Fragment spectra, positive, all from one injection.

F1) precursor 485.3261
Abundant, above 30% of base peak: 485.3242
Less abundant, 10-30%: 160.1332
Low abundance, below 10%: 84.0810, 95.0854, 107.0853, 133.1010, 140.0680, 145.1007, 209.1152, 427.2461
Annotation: Low-mass fragments fit 145.1007 C11H13+, 133.1010 C10H13+, 107.0853 C8H11+, 95.0854 C7H11+, 84.0810 C5H10N+. Possible markers: 84.0810 (lysine or pipecolate immonium). It comes off at 250 s.

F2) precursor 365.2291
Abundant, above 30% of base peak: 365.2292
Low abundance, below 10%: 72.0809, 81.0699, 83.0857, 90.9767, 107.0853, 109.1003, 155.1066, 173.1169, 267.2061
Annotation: Best ion formula, uncertain: C19H34NaO5+. Another ion of the same compound would help confirm this. It comes off at 251 s.
Assigned peaks: 81.0699 C6H9+; 83.0857 C6H11+; 107.0853 C8H11+; 109.1003 C8H13+; 155.1066 C9H15O2+; 173.1169 C9H17O3+ loss of C10H17NaO2; 365.2292 C19H34NaO5+ (precursor)

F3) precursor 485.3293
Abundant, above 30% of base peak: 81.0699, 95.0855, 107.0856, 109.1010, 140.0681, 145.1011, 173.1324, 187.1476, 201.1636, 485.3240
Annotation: Ion formula C30H45O5+; adduct and structure open. It comes off at 260 s.
Assigned peaks: 81.0699 C6H9+; 95.0855 C7H11+; 107.0856 C8H11+; 109.1010 C8H13+; 145.1011 C11H13+; 173.1324 C13H17+; 187.1476 C14H19+; 201.1636 C15H21+; 485.3240 C30H45O5+ (precursor)

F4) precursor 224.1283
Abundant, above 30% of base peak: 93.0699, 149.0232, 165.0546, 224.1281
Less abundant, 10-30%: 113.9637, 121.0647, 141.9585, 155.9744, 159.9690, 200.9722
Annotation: Ion formula C12H18NO3+; adduct and structure open. A better scan would help confirm this. It comes off at 262 s.

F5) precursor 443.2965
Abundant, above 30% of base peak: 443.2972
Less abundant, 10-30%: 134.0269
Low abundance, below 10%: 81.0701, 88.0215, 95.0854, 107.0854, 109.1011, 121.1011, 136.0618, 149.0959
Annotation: Low-mass fragments fit 109.1011 C8H13+, 107.0854 C8H11+, 95.0854 C7H11+, 81.0701 C6H9+. It comes off at 263 s.

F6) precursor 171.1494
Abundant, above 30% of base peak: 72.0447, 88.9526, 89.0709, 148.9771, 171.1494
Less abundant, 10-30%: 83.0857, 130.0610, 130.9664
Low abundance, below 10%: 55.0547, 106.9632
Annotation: Ion C9H19N2O+, likely [M+H]+ of C9H18N2O; structure open. It comes off at 266 s.
Assigned peaks: 55.0547 C4H7+ loss of C5H12N2O; 72.0447 C3H6NO+ loss of C6H13N; 83.0857 C6H11+ loss of C3H8N2O; 89.0709 C3H9N2O+ loss of C6H10; 171.1494 C9H19N2O+ (precursor)
Candidates for C9H18N2O [M+H]+, with the chance of each: 32% 3-Cyclohexyl-1,1-dimethylurea, CN(C)C(=O)NC1CCCCC1; 4% 1-Cyclohexyl-3-ethylurea, CCNC(=O)NC1CCCCC1; 64% none of these

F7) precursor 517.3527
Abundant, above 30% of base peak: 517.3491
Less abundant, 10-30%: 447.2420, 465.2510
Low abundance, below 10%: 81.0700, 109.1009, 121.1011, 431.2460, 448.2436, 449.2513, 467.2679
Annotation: Best ion formula, uncertain: C29H50NaO6+. A better scan would help confirm this. It comes off at 270 s.

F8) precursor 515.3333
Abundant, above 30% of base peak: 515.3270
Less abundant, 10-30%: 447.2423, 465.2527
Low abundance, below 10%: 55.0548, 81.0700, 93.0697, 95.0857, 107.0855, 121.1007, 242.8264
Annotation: Low-mass fragments fit 107.0855 C8H11+, 95.0857 C7H11+, 93.0697 C7H9+, 81.0700 C6H9+, 55.0548 C4H7+. It comes off at 275 s.

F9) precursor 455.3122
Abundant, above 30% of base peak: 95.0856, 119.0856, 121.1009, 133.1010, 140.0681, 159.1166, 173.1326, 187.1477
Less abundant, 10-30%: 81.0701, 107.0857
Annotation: Ion formula C29H43O4+; adduct and structure open. It comes off at 277 s.
Assigned peaks: 81.0701 C6H9+; 95.0856 C7H11+; 107.0857 C8H11+; 119.0856 C9H11+; 133.1010 C10H13+; 159.1166 C12H15+; 173.1326 C13H17+; 187.1477 C14H19+

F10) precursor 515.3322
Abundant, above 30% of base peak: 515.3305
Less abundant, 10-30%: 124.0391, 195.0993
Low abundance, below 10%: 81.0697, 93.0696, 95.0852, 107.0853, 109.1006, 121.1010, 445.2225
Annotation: Low-mass fragments fit 109.1006 C8H13+, 107.0853 C8H11+, 95.0852 C7H11+, 93.0696 C7H9+, 81.0697 C6H9+. It comes off at 289 s.

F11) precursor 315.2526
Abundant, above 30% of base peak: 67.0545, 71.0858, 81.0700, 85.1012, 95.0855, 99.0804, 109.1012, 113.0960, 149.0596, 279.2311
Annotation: A weak lead: FA 18:1;O2, C18H34O4, [M+H]+. It comes off at 290 s.
Assigned peaks: 67.0545 C5H7+; 71.0858 C5H11+; 81.0700 C6H9+; 85.1012 C6H13+; 95.0855 C7H11+; 99.0804 C6H11O+; 109.1012 C8H13+; 113.0960 C7H13O+; 279.2311 C18H31O2+ loss of 2 H2O

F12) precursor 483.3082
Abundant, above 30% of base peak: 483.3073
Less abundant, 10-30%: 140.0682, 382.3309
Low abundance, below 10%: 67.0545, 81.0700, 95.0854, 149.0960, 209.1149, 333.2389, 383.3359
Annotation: Ion formula C28H44NaO5+; adduct and structure open. A better scan would help confirm this. It comes off at 290 s.

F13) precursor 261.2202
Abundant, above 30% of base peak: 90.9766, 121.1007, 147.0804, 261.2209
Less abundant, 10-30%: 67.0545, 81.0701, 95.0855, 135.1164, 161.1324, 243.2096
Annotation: Ion formula C18H29O+; adduct and structure open. It comes off at 292 s.
Assigned peaks: 67.0545 C5H7+ loss of C13H22O; 81.0701 C6H9+ loss of C12H20O; 95.0855 C7H11+ loss of C11H18O; 135.1164 C10H15+ loss of C8H14O; 147.0804 C10H11O+ loss of C8H18; 161.1324 C12H17+ loss of C6H12O; 243.2096 C18H27+ loss of H2O; 261.2209 C18H29O+ (precursor)

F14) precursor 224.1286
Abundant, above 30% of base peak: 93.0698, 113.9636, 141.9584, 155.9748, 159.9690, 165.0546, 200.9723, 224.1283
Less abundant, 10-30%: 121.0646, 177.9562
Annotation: Best ion formula, uncertain: C12H18NO3+. Some main peaks are unassigned, so the spectrum may be mixed. It comes off at 294 s.

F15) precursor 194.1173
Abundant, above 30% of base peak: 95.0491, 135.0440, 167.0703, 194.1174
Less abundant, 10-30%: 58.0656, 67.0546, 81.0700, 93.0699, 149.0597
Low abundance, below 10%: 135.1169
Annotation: Ion formula C11H16NO2+; adduct and structure open. It comes off at 295 s.
Assigned peaks: 58.0656 C3H8N+ loss of C8H8O2; 67.0546 C5H7+ loss of C6H9NO2; 81.0700 C6H9+ loss of C5H7NO2; 93.0699 C7H9+ loss of C4H7NO2; 95.0491 C6H7O+ loss of C5H9NO; 135.0440 C8H7O2+ loss of C3H9N; 135.1169 C10H15+ loss of CHNO2; 149.0597 C9H9O2+ loss of C2H7N; 194.1174 C11H16NO2+ (precursor)

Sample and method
Sample origin: Mus musculus
MS platform: Q Exactive
Method: C18 UHPLC, Q Exactive, positive mode
Material: feces
Strain: C57BL/6N
Study: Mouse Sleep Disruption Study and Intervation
Tags: Sleep Disruption
